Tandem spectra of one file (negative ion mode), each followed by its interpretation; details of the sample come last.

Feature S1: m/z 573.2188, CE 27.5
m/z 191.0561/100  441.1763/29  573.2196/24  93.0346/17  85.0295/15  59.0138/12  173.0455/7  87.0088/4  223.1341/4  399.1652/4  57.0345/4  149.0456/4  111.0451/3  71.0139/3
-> C26H37O14-; most likely C26H38O14 as [M-H]-. No structure assigned.
Assigned peaks: 59.0138: C2H3O2-; 85.0295: C4H5O2-; 87.0088: C3H3O3-; 93.0346: C6H5O-; 173.0455: C7H9O5-; 191.0561: C7H11O6-; 223.1341: C13H19O3-; 441.1763: C21H29O10-; 573.2196: C26H37O14- (precursor)

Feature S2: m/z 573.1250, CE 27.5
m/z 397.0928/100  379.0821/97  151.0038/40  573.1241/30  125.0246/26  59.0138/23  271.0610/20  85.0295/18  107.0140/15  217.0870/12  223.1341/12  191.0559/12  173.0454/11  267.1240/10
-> C27H25O14-; most likely C27H26O14 as [M-H]-. No structure assigned.
Possible structures for C27H26O14 [M-H]- (probability): 10% O=C(O)CCCCC(=O)Oc1c(-c2ccc(OC3OC(C(=O)O)C(O)C(O)C3O)c(O)c2)oc2ccccc2c1=O; 3% O=C(O)CCCCC(=O)Oc1c(-c2ccc(O)c(OC3OC(C(=O)O)C(O)C(O)C3O)c2)oc2ccccc2c1=O; 87% none of these
Assigned peaks: 59.0138: C2H3O2-; 85.0295: C4H5O2-; 125.0246: C6H5O3-; 173.0454: C7H9O5-; 191.0559: C7H11O6-; 217.0870: C13H13O3-; 271.0610: C15H11O5-; 379.0821: C21H15O7-; 397.0928: C21H17O8-; 573.1241: C27H25O14- (precursor)

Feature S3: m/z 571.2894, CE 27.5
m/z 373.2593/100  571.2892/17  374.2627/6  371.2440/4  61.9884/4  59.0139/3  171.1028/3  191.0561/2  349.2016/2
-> Best ion formula, uncertain: C26H48ClO11-.
Assigned peaks: 371.2440: C20H35O6-; 373.2593: C20H37O6-; 571.2892: C26H48ClO11- (precursor)

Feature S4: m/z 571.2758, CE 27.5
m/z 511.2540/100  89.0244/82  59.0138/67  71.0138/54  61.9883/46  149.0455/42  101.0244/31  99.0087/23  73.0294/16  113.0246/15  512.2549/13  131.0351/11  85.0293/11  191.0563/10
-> The ion is C28H43O12-.
Assigned peaks: 59.0138: C2H3O2-; 71.0138: C3H3O2-; 73.0294: C3H5O2-; 85.0293: C4H5O2-; 89.0244: C3H5O3-; 99.0087: C4H3O3-; 101.0244: C4H5O3-; 113.0246: C5H5O3-; 131.0351: C5H7O4-; 149.0455: C5H9O5-; 191.0563: C7H11O6-

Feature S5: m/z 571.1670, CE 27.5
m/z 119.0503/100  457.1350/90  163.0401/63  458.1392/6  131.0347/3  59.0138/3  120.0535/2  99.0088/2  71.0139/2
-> C25H31O15-; most likely C25H32O15 as [M-H]-. No structure assigned.
Assigned peaks: 119.0503: C8H7O-; 163.0401: C9H7O3-; 457.1350: C20H25O12-

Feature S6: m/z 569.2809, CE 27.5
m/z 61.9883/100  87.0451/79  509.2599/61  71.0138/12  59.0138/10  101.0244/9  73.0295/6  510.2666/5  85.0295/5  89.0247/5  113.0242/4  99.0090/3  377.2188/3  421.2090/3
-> Best ion formula, uncertain: C25H45O14-.
Assigned peaks: 59.0138: C2H3O2-; 71.0138: C3H3O2-; 73.0295: C3H5O2-; 85.0295: C4H5O2-; 87.0451: C4H7O2-; 89.0247: C3H5O3-; 101.0244: C4H5O3-; 509.2599: C23H41O12- (loss of C2H4O2)

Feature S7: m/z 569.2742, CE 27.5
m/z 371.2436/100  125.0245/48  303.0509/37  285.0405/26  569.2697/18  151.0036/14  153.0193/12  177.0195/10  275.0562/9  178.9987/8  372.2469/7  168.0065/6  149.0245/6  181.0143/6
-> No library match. Candidate ion formulas, none certain: C32H41O9-, score 0.23. Fragments with one fitting formula: 125.0245 C6H5O3-.

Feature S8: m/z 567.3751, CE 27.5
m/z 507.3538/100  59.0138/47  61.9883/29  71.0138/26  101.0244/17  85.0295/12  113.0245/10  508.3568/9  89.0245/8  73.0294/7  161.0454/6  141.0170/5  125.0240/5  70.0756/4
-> Best ion formula, uncertain: C28H55O11-.
Assigned peaks: 59.0138: C2H3O2-; 71.0138: C3H3O2-; 73.0294: C3H5O2-; 85.0295: C4H5O2-; 89.0245: C3H5O3-; 101.0244: C4H5O3-; 113.0245: C5H5O3-; 125.0240: C6H5O3-; 161.0454: C6H9O5-; 507.3538: C26H51O9- (loss of C2H4O2)

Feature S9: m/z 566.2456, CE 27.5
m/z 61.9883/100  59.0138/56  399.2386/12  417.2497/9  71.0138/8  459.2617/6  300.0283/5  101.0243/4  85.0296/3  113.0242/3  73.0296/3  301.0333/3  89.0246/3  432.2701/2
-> Best ion formula, uncertain: C24H40NO14-.
Assigned peaks: 59.0138: C2H3O2-; 71.0138: C3H3O2-; 101.0243: C4H5O3-; 399.2386: C21H35O7-; 417.2497: C21H37O8-; 459.2617: C23H39O9-

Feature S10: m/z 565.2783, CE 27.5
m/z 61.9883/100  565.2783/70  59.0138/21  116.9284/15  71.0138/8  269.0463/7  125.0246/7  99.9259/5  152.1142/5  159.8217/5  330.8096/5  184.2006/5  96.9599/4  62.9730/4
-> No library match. Formula: undetermined. Fragments with one fitting formula: 125.0246 C6H5O3-, 71.0138 C3H3O2-, 59.0138 C2H3O2-.

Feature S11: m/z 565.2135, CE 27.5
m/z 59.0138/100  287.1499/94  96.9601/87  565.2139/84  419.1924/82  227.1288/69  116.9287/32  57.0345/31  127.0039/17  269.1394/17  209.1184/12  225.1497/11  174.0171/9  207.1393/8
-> Best ion formula, uncertain: C24H37O15-.
Assigned peaks: 57.0345: C3H5O-; 59.0138: C2H3O2-; 127.0039: C5H3O4-; 207.1393: C13H19O2-; 209.1184: C12H17O3-; 225.1497: C13H21O3-; 227.1288: C12H19O4-; 269.1394: C14H21O5-; 287.1499: C14H23O6-; 419.1924: C19H31O10-; 565.2139: C24H37O15- (precursor)

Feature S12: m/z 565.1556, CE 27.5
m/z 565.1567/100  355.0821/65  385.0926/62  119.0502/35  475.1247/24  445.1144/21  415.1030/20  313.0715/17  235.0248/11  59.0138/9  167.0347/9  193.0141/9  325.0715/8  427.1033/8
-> Tentatively O=C1CC(c2ccc(O)cc2)Oc2c1c(O)c(C1OC(CO)C(O)C(O)C1O)c(O)c2C1OCC(O)C(O)C1O or a related isomer (C26H30O14, [M-H]-). Class: Flavonoids.
Possible structures for C26H30O14 [M-H]- (probability): 8% O=C1CC(c2ccc(O)cc2)Oc2c1c(O)c(C1OCC(O)C(O)C1O)c(O)c2C1OC(CO)C(O)C(O)C1O; 8% O=C1CC(c2ccc(O)cc2)Oc2c1c(O)c(C1OC(CO)C(O)C(O)C1O)c(O)c2C1OCC(O)C(O)C1O; 84% none of these
Assigned peaks: 59.0138: C2H3O2-; 119.0502: C8H7O-; 167.0347: C8H7O4-; 193.0141: C9H5O5-; 235.0248: C11H7O6-; 313.0715: C17H13O6-; 325.0715: C18H13O6-; 355.0821: C19H15O7-; 385.0926: C20H17O8-; 415.1030: C21H19O9-; 427.1033: C22H19O9-; 445.1144: C22H21O10-; 475.1247: C23H23O11- (loss of C3H6O3); 565.1567: C26H29O14- (precursor)

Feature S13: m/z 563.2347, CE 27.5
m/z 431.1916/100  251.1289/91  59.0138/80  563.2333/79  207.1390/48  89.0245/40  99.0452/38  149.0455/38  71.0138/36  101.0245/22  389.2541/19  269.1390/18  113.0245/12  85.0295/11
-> C25H39O14-; most likely C25H40O14 as [M-H]-. No structure assigned.
Assigned peaks: 59.0138: C2H3O2-; 71.0138: C3H3O2-; 85.0295: C4H5O2-; 89.0245: C3H5O3-; 99.0452: C5H7O2-; 101.0245: C4H5O3-; 113.0245: C5H5O3-; 149.0455: C5H9O5-; 207.1390: C13H19O2-; 251.1289: C14H19O4-; 269.1390: C14H21O5-; 563.2333: C25H39O14- (precursor)

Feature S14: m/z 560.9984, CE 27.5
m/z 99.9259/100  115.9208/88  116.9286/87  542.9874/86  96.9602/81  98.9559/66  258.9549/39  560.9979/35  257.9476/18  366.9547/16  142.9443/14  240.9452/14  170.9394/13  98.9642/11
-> Reads as inorganic or metal-containing ion.

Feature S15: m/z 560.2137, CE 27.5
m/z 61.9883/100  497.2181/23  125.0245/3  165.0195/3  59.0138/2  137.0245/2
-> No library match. Formula: undetermined.

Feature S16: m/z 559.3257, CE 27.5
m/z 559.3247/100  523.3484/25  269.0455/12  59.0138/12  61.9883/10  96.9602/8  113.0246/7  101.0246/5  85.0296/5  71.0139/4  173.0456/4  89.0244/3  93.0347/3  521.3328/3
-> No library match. Formula: undetermined. Fragments with one fitting formula: 113.0246 C5H5O3-, 101.0246 C4H5O3-, 93.0347 C6H5O-, 89.0244 C3H5O3-, 85.0296 C4H5O2-, 71.0139 C3H3O2-, 59.0138 C2H3O2-. Often a marker: 113.0246 (hexuronic acid or hexose fragment); isomers are possible.

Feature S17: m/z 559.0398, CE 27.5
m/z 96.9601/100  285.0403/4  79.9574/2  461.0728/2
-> Reads as inorganic or metal-containing ion.

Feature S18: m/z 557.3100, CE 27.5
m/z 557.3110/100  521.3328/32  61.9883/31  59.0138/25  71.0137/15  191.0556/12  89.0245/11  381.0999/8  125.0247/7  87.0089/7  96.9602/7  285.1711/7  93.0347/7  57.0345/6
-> Best ion formula, uncertain: C26H50ClO10-.
Assigned peaks: 57.0345: C3H5O-; 59.0138: C2H3O2-; 71.0137: C3H3O2-; 87.0089: C3H3O3-; 89.0245: C3H5O3-; 93.0347: C6H5O-; 125.0247: C6H5O3-; 191.0556: C7H11O6-; 285.1711: C15H25O5-; 521.3328: C26H49O10- (loss of HCl); 557.3110: C26H50ClO10- (precursor)

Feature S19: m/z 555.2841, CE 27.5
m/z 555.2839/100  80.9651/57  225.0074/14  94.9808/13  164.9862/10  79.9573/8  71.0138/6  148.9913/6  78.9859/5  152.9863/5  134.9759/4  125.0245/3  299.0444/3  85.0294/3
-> Tentatively the lipid SQMG 16:0 (C25H48O11S, [M-H]-).
Assigned peaks: 71.0138: C3H3O2-; 78.9859: CH3O2S-; 80.9651: HO3S-; 85.0294: C4H5O2-; 94.9808: CH3O3S-; 125.0245: C6H5O3-; 134.9759: C3H3O4S-; 148.9913: C4H5O4S-; 152.9863: C3H5O5S-; 164.9862: C4H5O5S-; 225.0074: C6H9O7S-; 299.0444: C9H15O9S-; 555.2839: C25H47O11S- (precursor)

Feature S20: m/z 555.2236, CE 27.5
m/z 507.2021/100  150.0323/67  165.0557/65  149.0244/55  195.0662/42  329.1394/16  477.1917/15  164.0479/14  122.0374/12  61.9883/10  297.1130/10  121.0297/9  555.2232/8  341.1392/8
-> Tentatively COc1cc(C(O)C(CO)Oc2ccc(C3Oc4c(OC)cc(CCCO)cc4C3CO)cc2OC)ccc1O or a related isomer (C30H36O10, [M-H]-).
Possible structures for C30H36O10 [M-H]- (probability): 33% COc1cc(C(O)C(CO)Oc2ccc(C3Oc4c(OC)cc(CCCO)cc4C3CO)cc2OC)ccc1O; 9% COc1cc(CC2COC(c3ccc(OC(CO)C(O)c4ccc(O)c(OC)c4)c(OC)c3)C2CO)ccc1O; 4% COc1cc(C(O)C(CO)Oc2ccc(C3c4cc(O)c(OC)cc4CC(CO)C3CO)cc2OC)ccc1O; 54% none of these
Assigned peaks: 121.0297: C7H5O2-; 122.0374: C7H6O2-•; 149.0244: C8H5O3-; 150.0323: C8H6O3-•; 164.0479: C9H8O3-•; 165.0557: C9H9O3-; 195.0662: C10H11O4-; 297.1130: C18H17O4-; 329.1394: C19H21O5-; 341.1392: C20H21O5-; 477.1917: C28H29O7- (loss of C2H6O3); 507.2021: C29H31O8- (loss of CH4O2); 555.2232: C30H35O10- (precursor)

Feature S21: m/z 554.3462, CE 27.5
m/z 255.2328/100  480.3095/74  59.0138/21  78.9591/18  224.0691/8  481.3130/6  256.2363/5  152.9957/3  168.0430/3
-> Likely the lipid LPC 16:0 (C24H50NO7P, [M+CH3COO]-).
Assigned peaks: 59.0138: C2H3O2-; 78.9591: O3P-; 224.0691: C7H15NO5P-; 255.2328: C16H31O2-; 480.3095: C23H47NO7P- (loss of C3H6O2)

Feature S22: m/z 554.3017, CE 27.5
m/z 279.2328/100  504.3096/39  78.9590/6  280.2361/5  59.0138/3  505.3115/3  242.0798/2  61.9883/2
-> Likely the lipid LPC 18:2 (C26H50NO7P, [M+Cl]-).
Assigned peaks: 279.2328: C18H31O2-

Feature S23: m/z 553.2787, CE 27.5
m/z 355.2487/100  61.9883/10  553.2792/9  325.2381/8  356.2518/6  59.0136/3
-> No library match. Formula: undetermined.

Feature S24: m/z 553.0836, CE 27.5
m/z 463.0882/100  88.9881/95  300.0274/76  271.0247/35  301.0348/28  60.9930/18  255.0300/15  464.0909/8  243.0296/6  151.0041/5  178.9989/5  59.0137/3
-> C23H21O16-; most likely C23H22O16 as [M-H]-. No structure assigned.
Assigned peaks: 60.9930: CHO3-; 88.9881: C2HO4-; 243.0296: C13H7O5-; 300.0274: C15H8O7-•; 463.0882: C21H19O12- (loss of C2H2O4)

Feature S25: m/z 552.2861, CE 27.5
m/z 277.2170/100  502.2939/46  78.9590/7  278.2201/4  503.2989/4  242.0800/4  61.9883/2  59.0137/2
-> Tentatively the lipid LPC 18:3 (C26H48NO7P, [M+Cl]-).
Assigned peaks: 277.2170: C18H29O2-

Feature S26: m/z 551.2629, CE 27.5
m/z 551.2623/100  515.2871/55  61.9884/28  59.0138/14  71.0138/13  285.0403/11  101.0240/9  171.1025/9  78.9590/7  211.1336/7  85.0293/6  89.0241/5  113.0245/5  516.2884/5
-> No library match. Formula: undetermined. Precursor loses HCl to 515.2871. Fragments with one fitting formula: 171.1025 C9H15O3-, 113.0245 C5H5O3-, 89.0241 C3H5O3-, 85.0293 C4H5O2-, 71.0138 C3H3O2-, 59.0138 C2H3O2-.

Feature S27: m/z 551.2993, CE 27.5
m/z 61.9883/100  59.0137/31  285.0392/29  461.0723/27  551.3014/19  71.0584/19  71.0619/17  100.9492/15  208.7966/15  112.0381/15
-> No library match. Formula: undetermined. Fragments with one fitting formula: 71.0619 C3H7N2-, 59.0137 C2H3O2-.

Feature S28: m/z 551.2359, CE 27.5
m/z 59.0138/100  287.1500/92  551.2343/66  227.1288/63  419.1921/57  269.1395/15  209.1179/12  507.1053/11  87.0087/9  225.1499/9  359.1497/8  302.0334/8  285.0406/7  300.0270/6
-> C24H39O14-; most likely C24H40O14 as [M-H]-. No structure assigned.
Assigned peaks: 59.0138: C2H3O2-; 87.0087: C3H3O3-; 209.1179: C12H17O3-; 225.1499: C13H21O3-; 227.1288: C12H19O4-; 269.1395: C14H21O5-; 285.0406: C15H9O6-; 287.1500: C14H23O6-; 419.1921: C19H31O10-; 551.2343: C24H39O14- (precursor)

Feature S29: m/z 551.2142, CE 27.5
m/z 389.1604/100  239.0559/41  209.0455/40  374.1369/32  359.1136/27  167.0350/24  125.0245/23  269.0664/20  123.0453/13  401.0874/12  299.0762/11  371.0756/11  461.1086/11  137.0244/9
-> Best ion formula, uncertain: C27H35O12-.
Assigned peaks: 123.0453: C7H7O2-; 125.0245: C6H5O3-; 137.0244: C7H5O3-; 167.0350: C8H7O4-; 209.0455: C10H9O5-; 239.0559: C11H11O6-; 269.0664: C12H13O7-; 359.1136: C19H19O7-; 374.1369: C20H22O7-•; 389.1604: C21H25O7-

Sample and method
Species named by the depositors: Biancaea decapetala
Instrument: Q Exactive
Dataset: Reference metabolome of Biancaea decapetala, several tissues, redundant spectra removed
